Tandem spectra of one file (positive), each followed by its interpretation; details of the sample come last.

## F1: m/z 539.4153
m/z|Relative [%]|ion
55.0547|3|
57.0344|5|C3H5O+
57.0704|81|C4H9+
58.0738|1|
59.0496|58|C3H7O+
69.0703|4|C5H9+
71.0859|100|C5H11+
72.0892|2|
73.0656|2|
83.0858|3|
85.1014|5|C6H13+
87.0446|3|
89.0605|45|C4H9O2+
97.1019|4|C7H13+
101.0967|1|
111.1168|1|
113.1331|3|
117.0913|9|C6H13O2+
133.0858|10|C6H13O3+
177.1124|2|
195.1229|2|
377.3411|1|
[M+H]+ of C28H58O9; a weak lead is Octaethylene glycol monododecyl ether, CCCCCCCCCCCCOCCOCCOCCOCCOCCOCCOCCOCCO or something close to it. Class: Organooxygen compounds.
Chance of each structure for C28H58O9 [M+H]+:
Octaethylene glycol monododecyl ether, CCCCCCCCCCCCOCCOCCOCCOCCOCCOCCOCCOCCO, p=0.68
other, p=0.32

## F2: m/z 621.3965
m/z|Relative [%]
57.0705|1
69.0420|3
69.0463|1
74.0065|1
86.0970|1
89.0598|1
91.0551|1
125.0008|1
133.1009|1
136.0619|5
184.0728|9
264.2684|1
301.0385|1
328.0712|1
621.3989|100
Small ions: 91.0551 C7H7+, 89.0598 C4H9O2+, 86.0970 C5H12N+, 57.0705 C4H9+.

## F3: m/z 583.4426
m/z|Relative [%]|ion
55.0548|4|
57.0340|4|
57.0705|89|C4H9+
58.0740|1|
59.0496|50|C3H7O+
69.0704|6|C5H9+
71.0860|100|C5H11+
72.0892|2|
73.0656|7|C4H9O+
83.0860|4|
85.1015|15|C6H13+
87.0447|9|C4H7O2+
88.1119|1|
89.0598|95|C4H9O2+
90.0633|2|
97.1019|5|C7H13+
99.1174|1|
101.0597|1|
103.0753|1|
111.1171|1|
113.1333|3|
117.0915|10|C6H13O2+
130.0872|3|
133.0858|26|C6H13O3+
177.1131|3|
[M+H]+ of C30H62O10; probably Polidocanol, CCCCCCCCCCCCOCCOCCOCCOCCOCCOCCOCCOCCOCCO or a near isomer. Class: Organooxygen compounds.
Chance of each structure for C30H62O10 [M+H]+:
Polidocanol, CCCCCCCCCCCCOCCOCCOCCOCCOCCOCCOCCOCCOCCO, p=0.85
other, p=0.15

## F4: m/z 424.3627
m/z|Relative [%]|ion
55.0548|2|
57.0705|47|C4H9+
59.0496|6|C3H7O+
69.0703|3|
71.0860|42|C5H11+
73.0655|6|C4H9O+
83.0858|2|
85.1015|21|C6H13+
87.0448|3|
89.0607|100|
90.0633|2|
97.1019|3|
99.1172|2|
107.0703|1|
113.1333|2|
117.0919|3|
133.0859|32|
151.0960|2|
177.1131|4|
195.1234|2|
239.1471|4|
[M+NH4]+ of C22H46O6; a weak lead is Laureth-5, CCCCCCCCCCCCOCCOCCOCCOCCOCCO or something close to it. Class: Organooxygen compounds.
Chance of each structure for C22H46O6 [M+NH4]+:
Laureth-5, CCCCCCCCCCCCOCCOCCOCCOCCOCCO, p=0.69
CCCCCC(C)CCCCCOCCOCCOCCOCCOCCO, p=0.07
CCCCCCCCC(C)CCOCCOCCOCCOCCOCCO, p=0.06
CCCCCCC(C)CCCCOCCOCCOCCOCCOCCO, p=0.03
other, p=0.15

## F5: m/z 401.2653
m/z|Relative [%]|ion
57.0705|5|C4H9+
58.0659|2|
60.0813|8|
64.0334|2|
69.0710|2|
70.0657|3|
71.0860|3|
81.0704|4|C6H9+
85.0289|100|C4H5O2+
86.0319|4|
88.0764|6|
95.0858|4|
96.9154|2|
102.0927|2|
104.1087|2|
109.1017|3|
130.0487|2|
144.1030|2|
239.2347|2|
299.3689|2|
301.0161|2|
301.0441|2|
340.3587|12|
341.2655|2|
383.3288|2|
[M+K]+ of C20H42O5; a weak lead is 3,6,9,12-Tetraoxatetracosan-1-ol, CCCCCCCCCCCCOCCOCCOCCOCCO or something close to it. Another ion of the same compound would help confirm this.

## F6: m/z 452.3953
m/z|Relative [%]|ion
55.0548|3|
57.0339|1|
57.0705|64|C4H9+
58.0740|10|
59.0496|16|C3H7O+
60.0529|2|
69.0704|4|C5H9+
70.0739|1|
71.0860|57|C5H11+
72.0892|10|
73.0656|5|C4H9O+
83.0859|3|
85.1015|18|C6H13+
86.1046|4|
87.0446|3|
89.0598|100|
90.0633|16|
97.1019|3|
99.1174|1|
107.0703|1|
111.1171|1|
113.1320|1|
117.0915|4|
130.0869|1|
133.0859|20|
134.0886|5|
177.1133|2|
280.3008|3|
[M+NH4]+ of C24H50O6; a weak lead is CCCCCCCCCCCCCCOCCOCCOCCOCCOCCO or something close to it. Class: Organooxygen compounds.
Chance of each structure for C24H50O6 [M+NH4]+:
CCCCCCCCCCCCCCOCCOCCOCCOCCOCCO, p=0.61
other, p=0.39

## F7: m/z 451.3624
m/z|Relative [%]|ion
55.0548|2|
57.0705|55|C4H9+
59.0496|11|C3H7O+
69.0703|4|C5H9+
71.0860|49|C5H11+
73.0655|6|C4H9O+
83.0861|3|
85.1015|18|C6H13+
87.0449|3|
89.0598|100|
90.0633|2|
97.1010|2|
99.1174|1|
111.1171|1|
117.0916|2|
133.0859|21|
177.1133|3|
301.0440|1|
[M+H]+ of C24H50O7; a weak lead is Hexaethylene glycol monododecyl ether, CCCCCCCCCCCCOCCOCCOCCOCCOCCOCCO or something close to it. Class: Organooxygen compounds.
Chance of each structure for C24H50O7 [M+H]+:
Hexaethylene glycol monododecyl ether, CCCCCCCCCCCCOCCOCCOCCOCCOCCOCCO, p=0.56
other, p=0.44

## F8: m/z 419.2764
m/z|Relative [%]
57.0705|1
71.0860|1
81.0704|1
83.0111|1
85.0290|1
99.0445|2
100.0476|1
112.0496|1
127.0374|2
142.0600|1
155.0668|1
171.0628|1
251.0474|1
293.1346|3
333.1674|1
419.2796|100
Small ions: 99.0445 C5H7O2+, 85.0290 C4H5O2+, 81.0704 C6H9+, 71.0860 C5H11+, 57.0705 C4H9+.

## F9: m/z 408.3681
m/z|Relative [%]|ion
55.0548|2|
57.0705|51|C4H9+
58.0740|10|
59.0496|7|C3H7O+
69.0704|4|C5H9+
71.0860|43|C5H11+
72.0892|11|
73.0656|6|C4H9O+
74.0968|1|
81.0704|1|
83.0858|2|
85.1015|18|C6H13+
86.1047|5|
87.0447|11|C4H7O2+
89.0598|100|
90.0633|20|
97.1020|2|
99.1174|1|
101.0599|3|
107.0703|1|
113.1333|1|
117.0915|2|
130.0869|1|
133.0859|21|
134.0886|6|
177.1133|2|
195.1234|1|
351.3227|1|
[M+NH4]+ of C22H46O5; a weak lead is 2-[2-[2-(2-tetradecoxyethoxy)ethoxy]ethoxy]ethanol, CCCCCCCCCCCCCCOCCOCCOCCOCCO or something close to it. Class: Organooxygen compounds.
Chance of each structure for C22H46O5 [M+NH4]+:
2-[2-[2-(2-tetradecoxyethoxy)ethoxy]ethoxy]ethanol, CCCCCCCCCCCCCCOCCOCCOCCOCCO, p=0.57
other, p=0.43

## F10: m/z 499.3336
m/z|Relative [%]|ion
57.0339|3|
57.0706|81|C4H9+
58.0736|3|
59.0497|34|
69.0704|3|
71.0861|77|C5H11+
72.0893|4|
83.0860|4|
85.1017|8|C6H13+
87.0447|3|
89.0600|23|
97.1012|4|C7H13+
113.1322|4|C8H17+
117.0915|6|
119.0527|2|
121.0650|2|
133.0862|5|
147.1169|2|
195.1238|3|
275.0812|31|
276.0880|3|
331.1481|76|C19H24O3P+
332.1466|7|
387.2089|89|C23H32O3P+
388.2091|11|
443.2664|100|
444.2697|15|
499.3273|3|
Ion formula probably C31H48O3P+. Class: Benzene and substituted derivatives.

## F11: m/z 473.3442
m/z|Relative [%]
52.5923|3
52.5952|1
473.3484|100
Ion formula C24H50NaO7+; adduct and structure open. Another ion of the same compound would help confirm this.

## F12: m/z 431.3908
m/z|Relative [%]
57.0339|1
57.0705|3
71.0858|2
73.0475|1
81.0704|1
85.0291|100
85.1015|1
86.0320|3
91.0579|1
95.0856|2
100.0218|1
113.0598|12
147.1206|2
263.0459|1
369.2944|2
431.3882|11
Small ions: 113.0598 C6H9O2+, 85.0291 C4H5O2+.

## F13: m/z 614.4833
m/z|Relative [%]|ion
55.0548|3|
57.0340|6|C3H5O+
57.0705|74|C4H9+
58.0740|1|
59.0496|60|C3H7O+
69.0703|4|C5H9+
71.0860|100|C5H11+
72.0892|3|
83.0857|3|
87.0443|3|
89.0606|23|C4H9O2+
97.1019|5|C7H13+
99.0803|1|
101.0968|2|
111.1171|2|
113.1331|4|C8H17+
117.0914|12|C6H13O2+
133.0857|8|C6H13O3+
171.1738|1|
177.1133|2|
195.1234|2|
[M+NH4]+ of C31H64O10; a weak lead is CCCCCCCCCCCCCOCCOCCOCCOCCOCCOCCOCCOCCOCCO or something close to it. Class: Organooxygen compounds.
Chance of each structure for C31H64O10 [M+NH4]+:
CCCCCCCCCCCCCOCCOCCOCCOCCOCCOCCOCCOCCOCCO, p=0.09
CCCCCCCCCCOCC(C)OCC(C)OCC(C)OCCOCCOCCOCCOCCOCCO, p=0.07
CCCCCCCOCC(C)OCC(C)OCC(C)OCC(C)OCC(C)OCC(C)OCCOCCOCCO (in silico), p=0.05
other, p=0.79

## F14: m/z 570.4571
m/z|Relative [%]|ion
55.0549|3|
57.0340|6|C3H5O+
57.0705|76|C4H9+
58.0740|1|
59.0496|64|C3H7O+
69.0704|5|C5H9+
71.0860|100|C5H11+
72.0892|2|
83.0860|3|
87.0447|1|
89.0598|16|C4H9O2+
97.1021|4|C7H13+
101.0969|2|
103.0753|1|
111.1171|1|
113.1332|4|C8H17+
117.0916|11|C6H13O2+
133.0859|8|C6H13O3+
151.0956|2|
171.1738|1|
[M+NH4]+ of C29H60O9; a weak lead is CCCCCCCCCCCCOCCCOCCOCCOCCOCCOCCOCCOCCO or something close to it. Class: Organooxygen compounds.

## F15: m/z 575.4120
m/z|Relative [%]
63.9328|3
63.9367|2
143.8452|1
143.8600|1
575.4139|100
Ion formula C29H60NaO9+; adduct and structure open. Another ion of the same compound would help confirm this.

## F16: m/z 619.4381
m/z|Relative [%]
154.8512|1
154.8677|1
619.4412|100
Ion formula C31H64NaO10+; adduct and structure open. Another ion of the same compound would help confirm this.

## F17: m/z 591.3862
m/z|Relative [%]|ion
57.0705|1|C4H9+
67.0549|1|C5H7+
71.0860|1|C5H11+
81.0704|1|C6H9+
85.1015|1|C6H13+
87.0447|1|C4H7O2+
89.0599|3|C4H9O2+
106.0489|1|
121.0650|1|C8H9O+
133.0860|1|C6H13O3+
147.8418|1|
184.0758|1|
301.0217|1|
301.0497|1|
556.3987|1|
591.3860|100|C29H60KO9+ precursor
C29H60KO9+; most likely C29H60O9 as [M+K]+. No structure assigned. Class: Organooxygen compounds. Another ion of the same compound would help confirm this.

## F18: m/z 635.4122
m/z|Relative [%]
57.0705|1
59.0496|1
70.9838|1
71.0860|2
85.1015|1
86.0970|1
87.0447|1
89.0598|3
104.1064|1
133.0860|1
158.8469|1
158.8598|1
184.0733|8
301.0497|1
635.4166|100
Small ions: 133.0860 C6H13O3+, 89.0598 C4H9O2+, 87.0447 C4H7O2+, 86.0970 C5H12N+, 85.1015 C6H13+, 71.0860 C5H11+, 59.0496 C3H7O+, 57.0705 C4H9+.

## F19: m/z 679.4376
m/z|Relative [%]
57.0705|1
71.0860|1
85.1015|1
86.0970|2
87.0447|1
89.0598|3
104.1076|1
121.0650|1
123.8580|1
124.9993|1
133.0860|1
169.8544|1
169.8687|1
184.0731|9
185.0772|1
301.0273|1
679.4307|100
Small ions: 133.0860 C6H13O3+, 121.0650 C8H9O+, 104.1076 C5H14NO+, 89.0598 C4H9O2+, 87.0447 C4H7O2+, 86.0970 C5H12N+, 85.1015 C6H13+, 71.0860 C5H11+, 57.0705 C4H9+.

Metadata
Organism listed for the study: Rattus norvegicus
MS platform: Thermo Q Exactive HF-X Orbitrap
This injection: method: positive ion mode, reversed phase HSS T3; chromatography: Reversed phase; ACQUITY UPLC HSS T3 (100 x 2.1mm,1.8um); material: Rat H9C2 cell line
Dataset: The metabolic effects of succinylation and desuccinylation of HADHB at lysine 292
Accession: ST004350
